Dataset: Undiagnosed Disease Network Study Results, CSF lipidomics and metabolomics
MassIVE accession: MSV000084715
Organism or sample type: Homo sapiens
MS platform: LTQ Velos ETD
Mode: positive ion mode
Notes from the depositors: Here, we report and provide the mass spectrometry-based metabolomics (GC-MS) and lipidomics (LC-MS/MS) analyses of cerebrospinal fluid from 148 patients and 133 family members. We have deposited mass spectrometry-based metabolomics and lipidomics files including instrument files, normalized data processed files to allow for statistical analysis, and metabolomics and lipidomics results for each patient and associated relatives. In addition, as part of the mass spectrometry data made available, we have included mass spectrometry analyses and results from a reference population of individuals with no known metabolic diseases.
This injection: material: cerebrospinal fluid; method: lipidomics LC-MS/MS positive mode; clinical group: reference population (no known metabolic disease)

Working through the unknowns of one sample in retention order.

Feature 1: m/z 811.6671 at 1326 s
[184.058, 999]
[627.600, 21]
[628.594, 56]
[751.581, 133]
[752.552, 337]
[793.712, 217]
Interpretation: The ion is C47H92N2O6P+. A better scan would help confirm this. Much of the strong signal is not assigned to this ion.

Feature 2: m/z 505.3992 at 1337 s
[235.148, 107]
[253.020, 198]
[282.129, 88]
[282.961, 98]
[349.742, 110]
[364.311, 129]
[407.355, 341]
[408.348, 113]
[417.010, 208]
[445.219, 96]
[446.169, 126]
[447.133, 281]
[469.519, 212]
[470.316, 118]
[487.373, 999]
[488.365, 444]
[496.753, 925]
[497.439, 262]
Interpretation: Ion formula probably C30H53N2O4+. A better scan would help confirm this.

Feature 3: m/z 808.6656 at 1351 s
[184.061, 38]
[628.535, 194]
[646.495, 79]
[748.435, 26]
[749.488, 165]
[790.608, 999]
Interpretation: The ion is C48H90NO8+. A better scan would help confirm this. Much of the strong signal is not assigned to this ion.

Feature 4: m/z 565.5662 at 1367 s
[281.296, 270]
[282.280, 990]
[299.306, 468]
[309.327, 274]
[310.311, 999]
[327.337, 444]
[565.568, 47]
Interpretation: [M+H]+ of C36H72N2O2; probably N-[2-(hexadecanoylamino)ethyl]octadecanamide, CCCCCCCCCCCCCCCCCC(=O)NCCNC(=O)CCCCCCCCCCCCCCC or a near isomer. Class: Fatty Acyls. Estimated probability 0.73.
Annotated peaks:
- 565.568 = precursor
- 327.337 = C20H43N2O+
- 310.311 = C20H40NO+
- 309.327 = C20H41N2+
- 299.306 = C18H39N2O+
- 282.280 = C18H36NO+
- 281.296 = C18H37N2+
Structure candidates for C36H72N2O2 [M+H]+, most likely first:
- N-[2-(hexadecanoylamino)ethyl]octadecanamide, CCCCCCCCCCCCCCCCCC(=O)NCCNC(=O)CCCCCCCCCCCCCCC (73%)
- not listed (27%)

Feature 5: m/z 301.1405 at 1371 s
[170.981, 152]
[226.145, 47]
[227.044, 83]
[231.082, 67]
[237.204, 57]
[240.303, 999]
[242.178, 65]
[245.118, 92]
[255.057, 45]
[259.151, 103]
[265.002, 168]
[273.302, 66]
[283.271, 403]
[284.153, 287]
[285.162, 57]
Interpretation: The ion is C16H22NaO4+. This ion alone may not settle the call.

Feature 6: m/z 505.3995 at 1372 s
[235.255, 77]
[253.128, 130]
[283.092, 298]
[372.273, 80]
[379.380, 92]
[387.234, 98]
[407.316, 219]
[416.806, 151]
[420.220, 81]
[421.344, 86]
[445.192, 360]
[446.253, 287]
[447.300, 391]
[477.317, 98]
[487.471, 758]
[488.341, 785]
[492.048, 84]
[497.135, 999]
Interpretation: Ion formula probably C30H53N2O4+. A better scan would help confirm this. Much of the strong signal is not assigned to this ion.

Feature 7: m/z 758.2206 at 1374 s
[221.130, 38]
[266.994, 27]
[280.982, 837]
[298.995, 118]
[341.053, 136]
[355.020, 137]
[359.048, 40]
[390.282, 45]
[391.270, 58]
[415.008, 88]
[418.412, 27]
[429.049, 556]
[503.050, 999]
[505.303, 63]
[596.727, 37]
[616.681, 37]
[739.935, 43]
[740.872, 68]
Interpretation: Likely siloxane background ion. A better scan would help confirm this. Estimated probability 0.93.

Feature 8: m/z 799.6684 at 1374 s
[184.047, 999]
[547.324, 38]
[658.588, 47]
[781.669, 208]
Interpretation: Ion formula probably C46H92N2O6P+.

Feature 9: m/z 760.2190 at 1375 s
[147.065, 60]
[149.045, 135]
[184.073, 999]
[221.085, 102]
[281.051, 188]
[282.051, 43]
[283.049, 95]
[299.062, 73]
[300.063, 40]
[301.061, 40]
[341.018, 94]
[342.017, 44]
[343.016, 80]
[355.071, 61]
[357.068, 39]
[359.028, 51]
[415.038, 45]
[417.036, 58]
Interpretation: Likely siloxane background ion. Estimated probability 0.95.

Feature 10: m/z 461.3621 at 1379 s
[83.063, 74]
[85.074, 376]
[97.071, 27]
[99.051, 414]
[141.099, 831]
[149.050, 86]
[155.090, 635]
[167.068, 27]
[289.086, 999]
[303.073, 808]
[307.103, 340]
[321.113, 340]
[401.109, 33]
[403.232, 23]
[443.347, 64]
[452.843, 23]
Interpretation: The ion is C29H49O4+. A better scan would help confirm this. Much of the strong signal is not assigned to this ion.

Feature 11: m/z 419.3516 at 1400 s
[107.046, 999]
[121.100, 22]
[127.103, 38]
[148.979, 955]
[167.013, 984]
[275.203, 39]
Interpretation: Ion formula probably C27H47O3+. A better scan would help confirm this. Much of the strong signal is not assigned to this ion.

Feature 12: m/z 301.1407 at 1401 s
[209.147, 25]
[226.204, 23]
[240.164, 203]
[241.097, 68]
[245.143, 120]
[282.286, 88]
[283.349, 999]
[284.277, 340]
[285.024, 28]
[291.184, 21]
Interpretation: Ion formula probably C16H22NaO4+.

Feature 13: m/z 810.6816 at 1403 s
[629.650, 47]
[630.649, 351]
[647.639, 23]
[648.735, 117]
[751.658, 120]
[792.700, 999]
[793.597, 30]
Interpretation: Ion formula probably C48H92NO8+. Much of the strong signal is not assigned to this ion.

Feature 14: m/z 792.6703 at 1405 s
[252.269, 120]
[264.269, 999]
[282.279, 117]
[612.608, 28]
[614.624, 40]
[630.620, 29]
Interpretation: Probably HexCer 42:2;O2, C48H91NO8, as [M+H-H2O]+. Estimated probability 0.82.
Annotated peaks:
- 614.624 = C42H80NO+ (loss of C6H10O6)
- 282.279 = C18H36NO+
- 264.269 = C18H34N+
- 252.269 = C17H34N+

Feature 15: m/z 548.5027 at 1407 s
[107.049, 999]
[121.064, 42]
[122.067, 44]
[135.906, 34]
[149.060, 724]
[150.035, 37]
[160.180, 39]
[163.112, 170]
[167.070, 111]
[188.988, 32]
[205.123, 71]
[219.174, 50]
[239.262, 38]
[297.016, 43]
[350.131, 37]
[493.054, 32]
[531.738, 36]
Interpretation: [M+NH4]+ of C35H62O3; probably Irganox 1076, CCCCCCCCCCCCCCCCCCOC(=O)CCc1cc(C(C)(C)C)c(O)c(C(C)(C)C)c1 or a near isomer. Class: Fatty Acyls. Estimated probability 0.80.
Annotated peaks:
- 219.174 = C15H23O+
- 205.123 = C13H17O2+
- 167.070 = C9H11O3+
- 163.112 = C11H15O+
- 149.060 = C9H9O2+
- 121.064 = C8H9O+
- 107.049 = C7H7O+
Structure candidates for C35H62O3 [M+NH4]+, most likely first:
- Irganox 1076, CCCCCCCCCCCCCCCCCCOC(=O)CCc1cc(C(C)(C)C)c(O)c(C(C)(C)C)c1 (80%)
- not listed (20%)

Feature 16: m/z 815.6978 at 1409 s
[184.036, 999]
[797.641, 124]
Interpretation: The ion is C47H96N2O6P+. A better scan would help confirm this.

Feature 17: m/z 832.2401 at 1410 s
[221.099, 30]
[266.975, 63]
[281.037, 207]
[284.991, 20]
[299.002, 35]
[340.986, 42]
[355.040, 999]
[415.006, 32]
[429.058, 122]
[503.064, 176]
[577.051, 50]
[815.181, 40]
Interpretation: Likely siloxane background ion. A better scan would help confirm this. Estimated probability 0.93.

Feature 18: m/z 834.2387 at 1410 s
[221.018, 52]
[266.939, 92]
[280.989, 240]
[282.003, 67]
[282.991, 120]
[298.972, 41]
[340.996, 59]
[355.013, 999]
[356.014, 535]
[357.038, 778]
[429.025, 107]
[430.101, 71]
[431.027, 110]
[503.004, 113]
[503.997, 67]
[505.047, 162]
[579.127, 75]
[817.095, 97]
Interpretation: Likely siloxane background ion. A better scan would help confirm this. Estimated probability 0.93.

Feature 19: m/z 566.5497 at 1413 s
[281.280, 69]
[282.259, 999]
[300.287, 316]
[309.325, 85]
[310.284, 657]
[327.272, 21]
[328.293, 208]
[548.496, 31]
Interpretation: The ion is C36H72NO3+. A better scan would help confirm this. Much of the strong signal is not assigned to this ion.

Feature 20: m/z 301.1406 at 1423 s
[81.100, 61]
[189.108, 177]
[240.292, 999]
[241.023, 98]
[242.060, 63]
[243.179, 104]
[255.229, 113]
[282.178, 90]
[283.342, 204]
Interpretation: Ion formula probably C16H22NaO4+. A better scan would help confirm this.

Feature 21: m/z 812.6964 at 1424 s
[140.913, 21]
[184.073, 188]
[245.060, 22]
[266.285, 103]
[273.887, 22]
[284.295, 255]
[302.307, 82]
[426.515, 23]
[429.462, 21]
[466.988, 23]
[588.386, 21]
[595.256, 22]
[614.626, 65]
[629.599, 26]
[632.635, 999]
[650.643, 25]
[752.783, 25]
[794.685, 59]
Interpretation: A weak lead: HexCer 42:1;O2, C48H93NO8, [M+H]+. Estimated probability 0.61.
Annotated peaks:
- 794.685 = C48H92NO7+ (loss of H2O)
- 632.635 = C42H82NO2+ (loss of C6H12O6)
- 284.295 = C18H38NO+
- 266.285 = C18H36N+
- 184.073 = C9H12O4+•

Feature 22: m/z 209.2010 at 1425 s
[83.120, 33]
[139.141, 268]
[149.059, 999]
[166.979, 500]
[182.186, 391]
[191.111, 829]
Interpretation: The ion is C13H25N2+. A better scan would help confirm this. Much of the strong signal is not assigned to this ion.

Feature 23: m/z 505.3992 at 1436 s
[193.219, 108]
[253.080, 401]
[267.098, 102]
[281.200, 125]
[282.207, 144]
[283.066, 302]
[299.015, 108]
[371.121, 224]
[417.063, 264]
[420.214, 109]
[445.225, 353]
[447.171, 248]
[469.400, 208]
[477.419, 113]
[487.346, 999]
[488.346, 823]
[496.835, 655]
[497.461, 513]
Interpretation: Ion formula probably C30H53N2O4+. A better scan would help confirm this. Much of the strong signal is not assigned to this ion.

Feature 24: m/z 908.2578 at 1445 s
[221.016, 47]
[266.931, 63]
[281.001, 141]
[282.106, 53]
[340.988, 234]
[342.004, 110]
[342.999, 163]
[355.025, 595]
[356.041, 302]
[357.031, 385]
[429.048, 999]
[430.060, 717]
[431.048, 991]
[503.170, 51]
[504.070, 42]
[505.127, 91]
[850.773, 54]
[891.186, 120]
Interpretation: Likely siloxane background ion. A better scan would help confirm this. Estimated probability 0.93.

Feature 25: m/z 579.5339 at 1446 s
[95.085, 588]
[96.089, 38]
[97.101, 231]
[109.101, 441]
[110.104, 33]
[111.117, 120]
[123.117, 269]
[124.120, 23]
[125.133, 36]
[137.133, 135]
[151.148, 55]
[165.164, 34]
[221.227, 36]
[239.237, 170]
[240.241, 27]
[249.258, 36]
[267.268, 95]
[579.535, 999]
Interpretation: Ion formula probably C37H71O4+.
Annotated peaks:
- 579.535 = precursor
- 267.268 = C18H35O+
- 249.258 = C18H33+
- 239.237 = C16H31O+
- 221.227 = C16H29+
- 165.164 = C12H21+
- 151.148 = C11H19+
- 137.133 = C10H17+
- 125.133 = C9H17+
- 123.117 = C9H15+
- 111.117 = C8H15+
- 109.101 = C8H13+
- 97.101 = C7H13+
- 95.085 = C7H11+
